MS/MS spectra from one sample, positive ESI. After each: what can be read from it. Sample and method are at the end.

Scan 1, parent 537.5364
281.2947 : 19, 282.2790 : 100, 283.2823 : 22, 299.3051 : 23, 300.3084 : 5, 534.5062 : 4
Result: Ion formula C34H69N2O2+; adduct and structure open. tR 11.3 min.

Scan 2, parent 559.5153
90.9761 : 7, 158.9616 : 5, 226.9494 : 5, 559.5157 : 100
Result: Likely inorganic or metal-containing ion. This scan alone may not settle the call. Estimated probability 0.76. tR 11.9 min.

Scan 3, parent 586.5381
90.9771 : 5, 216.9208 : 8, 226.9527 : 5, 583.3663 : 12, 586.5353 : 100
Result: Likely inorganic or metal-containing ion. Estimated probability 0.65. tR 11.9 min.

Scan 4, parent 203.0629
118.0638 : 4 C8H8N+ (loss of C3H3NS), 145.0871 : 8 C10H11N+•, 159.0855 : 7, 163.0321 : 11 C8H7N2S+ (loss of C3H4), 164.0386 : 13 C8H8N2S+•, 188.0397 : 14 C10H8N2S+•, 203.0627 : 100 C11H11N2S+ (precursor)
Result: Ion formula probably C11H11N2S+. Estimated probability 0.53. tR 12.1 min.
Ranked candidates: 1,6-dimethyl-[1,3]thiazolo[3,2-a]benzimidazole, Cc1ccc2c(c1)nc1scc(C)n12 as [M+H]+ (0.17) | Cc1ccc2nc3scc(C)n3c2c1 as [M+H]+ (in silico) (0.07) | 1,4-dimethyl-[1,3]thiazolo[3,2-a]benzimidazol-4-ium, Cc1csc2n1c1ccccc1[n+]2C as [M]+ (0.03) | not listed (0.73)

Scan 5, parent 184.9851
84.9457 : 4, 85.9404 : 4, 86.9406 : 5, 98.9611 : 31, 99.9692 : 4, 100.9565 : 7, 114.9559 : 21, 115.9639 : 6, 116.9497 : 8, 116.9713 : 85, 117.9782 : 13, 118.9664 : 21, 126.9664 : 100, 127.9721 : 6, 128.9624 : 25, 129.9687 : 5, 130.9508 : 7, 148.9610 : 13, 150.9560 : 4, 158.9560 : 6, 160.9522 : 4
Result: Likely inorganic or metal-containing ion. Estimated probability 0.80. tR 12.2 min.

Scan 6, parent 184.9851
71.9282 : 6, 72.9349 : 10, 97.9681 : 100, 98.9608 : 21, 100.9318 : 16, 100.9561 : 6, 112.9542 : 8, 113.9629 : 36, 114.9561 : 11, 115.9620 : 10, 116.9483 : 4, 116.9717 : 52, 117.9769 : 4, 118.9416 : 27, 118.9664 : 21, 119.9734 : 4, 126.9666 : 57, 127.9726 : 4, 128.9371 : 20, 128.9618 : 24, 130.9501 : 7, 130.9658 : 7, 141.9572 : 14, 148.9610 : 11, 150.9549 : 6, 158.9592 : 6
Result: Likely inorganic or metal-containing ion. Estimated probability 0.80. tR 12.3 min.

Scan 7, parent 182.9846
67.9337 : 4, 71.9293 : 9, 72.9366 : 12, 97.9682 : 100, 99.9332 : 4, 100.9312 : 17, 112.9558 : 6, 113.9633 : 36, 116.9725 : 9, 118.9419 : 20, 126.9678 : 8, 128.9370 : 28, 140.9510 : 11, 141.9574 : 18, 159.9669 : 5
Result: Likely inorganic or metal-containing ion. Estimated probability 0.80. tR 12.3 min.

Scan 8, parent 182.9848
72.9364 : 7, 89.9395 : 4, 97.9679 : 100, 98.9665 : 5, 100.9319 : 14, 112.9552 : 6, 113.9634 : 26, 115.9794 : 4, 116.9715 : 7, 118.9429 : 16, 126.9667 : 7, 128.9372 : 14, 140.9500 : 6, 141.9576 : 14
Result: Likely inorganic or metal-containing ion. Estimated probability 0.80. tR 12.4 min.

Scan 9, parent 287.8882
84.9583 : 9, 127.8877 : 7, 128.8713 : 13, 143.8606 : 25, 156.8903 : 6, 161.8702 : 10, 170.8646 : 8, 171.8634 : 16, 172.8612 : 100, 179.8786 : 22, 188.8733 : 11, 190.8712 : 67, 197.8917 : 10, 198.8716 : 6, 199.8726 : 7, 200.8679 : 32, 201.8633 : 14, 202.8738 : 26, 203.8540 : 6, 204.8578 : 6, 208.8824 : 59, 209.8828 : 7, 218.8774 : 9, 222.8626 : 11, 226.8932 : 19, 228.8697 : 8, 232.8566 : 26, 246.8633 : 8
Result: Likely inorganic or metal-containing ion. Estimated probability 0.80. tR 12.4 min.

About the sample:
Organism or sample type: Homo sapiens
Acquired on: maXis
Preparation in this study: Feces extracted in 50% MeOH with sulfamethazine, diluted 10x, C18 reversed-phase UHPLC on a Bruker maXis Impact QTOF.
Sample metadata: treatment: no buffer; method: C18 RP-UHPLC, Bruker maXis Impact; clinical group: HIV infection with opioid and methamphetamine addiction; material: feces; extract: 50% methanol
Study: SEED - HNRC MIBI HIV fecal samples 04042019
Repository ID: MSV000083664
